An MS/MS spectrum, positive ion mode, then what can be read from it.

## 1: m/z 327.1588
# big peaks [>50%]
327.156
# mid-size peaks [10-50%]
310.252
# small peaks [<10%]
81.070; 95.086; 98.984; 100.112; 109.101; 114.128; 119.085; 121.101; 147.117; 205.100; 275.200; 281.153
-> Low-mass fragments fit 114.128 C7H16N+, 100.112 C6H14N+, 95.086 C7H11+. RT 517 s.

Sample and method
Source given for the study: environmental samples
Acquired on: Q Exactive
Preparation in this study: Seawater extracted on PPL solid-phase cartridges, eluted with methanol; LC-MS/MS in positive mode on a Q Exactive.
Material: seawater dissolved organic matter
Method: positive mode
Extract: PPL solid-phase extraction
Dataset: Marine DOM Hawaii K-Bay Survey
